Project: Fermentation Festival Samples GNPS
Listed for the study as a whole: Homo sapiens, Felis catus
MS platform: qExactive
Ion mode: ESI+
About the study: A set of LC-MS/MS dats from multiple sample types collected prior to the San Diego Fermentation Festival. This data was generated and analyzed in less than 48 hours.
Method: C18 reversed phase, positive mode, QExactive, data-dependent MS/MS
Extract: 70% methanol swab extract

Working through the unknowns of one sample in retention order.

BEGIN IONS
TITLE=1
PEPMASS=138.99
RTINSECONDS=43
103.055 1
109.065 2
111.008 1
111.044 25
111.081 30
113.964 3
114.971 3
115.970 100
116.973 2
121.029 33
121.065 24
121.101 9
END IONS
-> No formula scored well. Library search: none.

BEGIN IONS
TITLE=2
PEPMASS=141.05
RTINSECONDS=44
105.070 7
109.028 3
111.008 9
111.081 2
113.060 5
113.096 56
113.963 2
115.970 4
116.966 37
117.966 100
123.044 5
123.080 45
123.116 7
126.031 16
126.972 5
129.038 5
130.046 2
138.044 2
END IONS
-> No formula scored well. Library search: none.

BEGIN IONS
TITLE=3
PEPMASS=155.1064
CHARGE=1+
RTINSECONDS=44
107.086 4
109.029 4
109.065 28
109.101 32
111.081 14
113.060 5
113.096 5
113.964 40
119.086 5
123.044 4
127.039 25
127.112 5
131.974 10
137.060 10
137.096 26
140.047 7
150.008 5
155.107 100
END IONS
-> Small ions: 137.096 C9H13O+, 127.112 C8H15O+, 113.096 C7H13O+, 113.060 C6H9O2+, 111.081 C7H11O+, 109.101 C8H13+, 109.065 C7H9O+, 107.086 C8H11+. No formula scored well. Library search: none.

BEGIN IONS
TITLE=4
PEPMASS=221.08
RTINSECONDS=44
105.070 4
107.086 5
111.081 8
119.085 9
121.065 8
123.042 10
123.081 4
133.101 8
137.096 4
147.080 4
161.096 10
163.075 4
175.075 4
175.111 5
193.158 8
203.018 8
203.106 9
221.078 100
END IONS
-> Small ions: 137.096 C9H13O+, 133.101 C10H13+, 123.081 C8H11O+, 121.065 C8H9O+, 119.085 C9H11+, 111.081 C7H11O+, 107.086 C8H11+, 105.070 C8H9+. No formula scored well. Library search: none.

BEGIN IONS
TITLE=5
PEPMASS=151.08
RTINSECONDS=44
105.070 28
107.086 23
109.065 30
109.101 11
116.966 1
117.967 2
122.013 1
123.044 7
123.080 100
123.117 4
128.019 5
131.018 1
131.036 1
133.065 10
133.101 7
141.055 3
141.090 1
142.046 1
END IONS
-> No formula scored well. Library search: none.

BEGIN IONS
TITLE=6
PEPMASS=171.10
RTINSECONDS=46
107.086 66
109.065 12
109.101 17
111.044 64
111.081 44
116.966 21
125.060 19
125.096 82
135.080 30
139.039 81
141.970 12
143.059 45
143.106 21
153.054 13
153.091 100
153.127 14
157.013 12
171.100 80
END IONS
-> Small ions: 143.106 C8H15O2+, 125.096 C8H13O+, 125.060 C7H9O2+, 111.081 C7H11O+, 111.044 C6H7O2+, 109.101 C8H13+, 109.065 C7H9O+, 107.086 C8H11+. No formula scored well. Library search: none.

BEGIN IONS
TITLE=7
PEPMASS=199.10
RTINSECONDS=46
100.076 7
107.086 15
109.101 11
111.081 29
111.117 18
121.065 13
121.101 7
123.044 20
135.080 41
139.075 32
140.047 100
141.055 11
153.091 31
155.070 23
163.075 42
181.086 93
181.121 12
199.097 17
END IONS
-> Small ions: 111.117 C8H15+, 109.101 C8H13+, 107.086 C8H11+. No formula scored well. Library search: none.

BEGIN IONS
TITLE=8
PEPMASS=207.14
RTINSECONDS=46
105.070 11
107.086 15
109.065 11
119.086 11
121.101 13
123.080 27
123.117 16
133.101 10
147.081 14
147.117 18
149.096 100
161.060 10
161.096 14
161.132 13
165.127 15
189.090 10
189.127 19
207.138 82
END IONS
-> Small ions: 147.117 C11H15+, 123.117 C9H15+, 119.086 C9H11+, 109.065 C7H9O+, 107.086 C8H11+, 105.070 C8H9+. No formula scored well. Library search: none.

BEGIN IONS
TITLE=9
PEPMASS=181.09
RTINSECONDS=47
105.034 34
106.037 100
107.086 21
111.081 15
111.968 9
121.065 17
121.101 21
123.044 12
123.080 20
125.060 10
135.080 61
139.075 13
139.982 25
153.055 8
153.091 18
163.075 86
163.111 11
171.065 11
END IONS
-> No formula scored well. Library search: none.

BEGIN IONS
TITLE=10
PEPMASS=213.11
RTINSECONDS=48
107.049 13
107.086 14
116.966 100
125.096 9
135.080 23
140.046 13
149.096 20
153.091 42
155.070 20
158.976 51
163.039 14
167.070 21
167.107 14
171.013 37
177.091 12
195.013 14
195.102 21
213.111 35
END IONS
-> Small ions: 155.070 C8H11O3+, 125.096 C8H13O+. No formula scored well. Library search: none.

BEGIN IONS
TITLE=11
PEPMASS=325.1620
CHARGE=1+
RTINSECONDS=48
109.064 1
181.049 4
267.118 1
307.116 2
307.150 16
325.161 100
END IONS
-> No formula scored well. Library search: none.

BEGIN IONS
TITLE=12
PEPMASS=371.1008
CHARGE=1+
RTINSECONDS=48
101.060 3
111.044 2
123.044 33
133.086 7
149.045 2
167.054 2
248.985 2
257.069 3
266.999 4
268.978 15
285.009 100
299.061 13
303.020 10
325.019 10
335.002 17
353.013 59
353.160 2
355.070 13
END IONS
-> Reads as siloxane background ion. Estimated probability 0.95.

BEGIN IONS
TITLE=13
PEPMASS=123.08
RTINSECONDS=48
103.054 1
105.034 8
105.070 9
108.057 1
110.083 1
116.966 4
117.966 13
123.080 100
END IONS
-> Small ions: 105.070 C8H9+. No formula scored well. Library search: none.

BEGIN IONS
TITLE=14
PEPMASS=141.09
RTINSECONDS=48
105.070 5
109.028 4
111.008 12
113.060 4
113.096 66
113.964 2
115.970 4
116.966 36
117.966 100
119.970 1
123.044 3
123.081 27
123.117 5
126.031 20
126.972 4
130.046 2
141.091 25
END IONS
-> Small ions: 123.081 C8H11O+, 113.096 C7H13O+. No formula scored well. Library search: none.

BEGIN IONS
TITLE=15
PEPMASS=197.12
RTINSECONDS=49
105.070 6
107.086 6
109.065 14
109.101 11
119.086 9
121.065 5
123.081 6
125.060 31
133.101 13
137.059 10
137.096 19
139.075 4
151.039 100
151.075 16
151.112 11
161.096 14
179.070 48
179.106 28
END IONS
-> No formula scored well. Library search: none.

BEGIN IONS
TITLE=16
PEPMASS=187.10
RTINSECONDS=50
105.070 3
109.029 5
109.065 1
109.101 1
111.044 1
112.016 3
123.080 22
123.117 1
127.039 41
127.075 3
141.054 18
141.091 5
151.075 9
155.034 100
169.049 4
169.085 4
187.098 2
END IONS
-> No formula scored well. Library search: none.

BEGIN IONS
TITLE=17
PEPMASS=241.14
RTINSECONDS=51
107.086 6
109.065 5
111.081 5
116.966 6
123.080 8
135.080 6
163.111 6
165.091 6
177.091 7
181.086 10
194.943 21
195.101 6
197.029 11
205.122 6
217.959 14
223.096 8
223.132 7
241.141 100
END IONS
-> No formula scored well. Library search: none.

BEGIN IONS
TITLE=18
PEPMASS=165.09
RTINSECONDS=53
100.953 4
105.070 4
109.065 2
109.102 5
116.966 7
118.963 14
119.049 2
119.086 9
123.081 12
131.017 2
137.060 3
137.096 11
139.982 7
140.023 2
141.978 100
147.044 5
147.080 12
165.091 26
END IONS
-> Small ions: 137.096 C9H13O+, 123.081 C8H11O+, 119.086 C9H11+. No formula scored well. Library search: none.

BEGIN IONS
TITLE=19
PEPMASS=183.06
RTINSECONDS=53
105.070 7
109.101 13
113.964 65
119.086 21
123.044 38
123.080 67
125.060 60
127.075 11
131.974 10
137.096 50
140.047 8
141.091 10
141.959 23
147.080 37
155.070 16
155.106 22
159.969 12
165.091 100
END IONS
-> Small ions: 123.080 C8H11O+, 105.070 C8H9+. No formula scored well. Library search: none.

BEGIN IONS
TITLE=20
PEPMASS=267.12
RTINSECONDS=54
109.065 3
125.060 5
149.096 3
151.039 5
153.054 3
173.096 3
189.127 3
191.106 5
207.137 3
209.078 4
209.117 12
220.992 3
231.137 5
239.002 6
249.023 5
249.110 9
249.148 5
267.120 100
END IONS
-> Small ions: 125.060 C7H9O2+, 109.065 C7H9O+. No formula scored well. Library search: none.

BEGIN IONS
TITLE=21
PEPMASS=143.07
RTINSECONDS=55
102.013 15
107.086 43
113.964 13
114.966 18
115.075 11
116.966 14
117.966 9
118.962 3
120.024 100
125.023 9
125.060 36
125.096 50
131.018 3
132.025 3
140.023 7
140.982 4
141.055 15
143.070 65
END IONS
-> Small ions: 141.055 C7H9O3+, 125.060 C7H9O2+, 115.075 C6H11O2+. No formula scored well. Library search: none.

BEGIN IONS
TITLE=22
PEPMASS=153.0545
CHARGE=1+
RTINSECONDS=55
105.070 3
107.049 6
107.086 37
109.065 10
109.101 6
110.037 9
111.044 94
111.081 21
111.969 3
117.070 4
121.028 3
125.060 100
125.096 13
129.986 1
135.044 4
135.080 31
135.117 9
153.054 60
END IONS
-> Small ions: 125.060 C7H9O2+, 111.044 C6H7O2+, 109.065 C7H9O+, 107.049 C7H7O+. No formula scored well. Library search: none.

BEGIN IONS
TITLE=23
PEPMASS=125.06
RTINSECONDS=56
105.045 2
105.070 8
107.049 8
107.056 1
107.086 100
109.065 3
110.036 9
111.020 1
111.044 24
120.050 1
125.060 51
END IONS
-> Small ions: 111.044 C6H7O2+, 107.049 C7H7O+. No formula scored well. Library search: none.

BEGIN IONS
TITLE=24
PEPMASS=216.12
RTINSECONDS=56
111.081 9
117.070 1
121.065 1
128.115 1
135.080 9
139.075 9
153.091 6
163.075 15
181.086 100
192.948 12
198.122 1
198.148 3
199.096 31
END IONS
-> No formula scored well. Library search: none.

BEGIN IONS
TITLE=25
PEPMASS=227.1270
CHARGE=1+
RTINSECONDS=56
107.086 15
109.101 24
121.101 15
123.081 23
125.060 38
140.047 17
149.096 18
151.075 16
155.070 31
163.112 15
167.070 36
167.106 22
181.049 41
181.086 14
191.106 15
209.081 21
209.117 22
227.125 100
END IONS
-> Small ions: 163.112 C11H15O+, 155.070 C8H11O3+, 151.075 C9H11O2+, 149.096 C10H13O+, 125.060 C7H9O2+, 123.081 C8H11O+, 109.101 C8H13+, 107.086 C8H11+. No formula scored well. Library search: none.
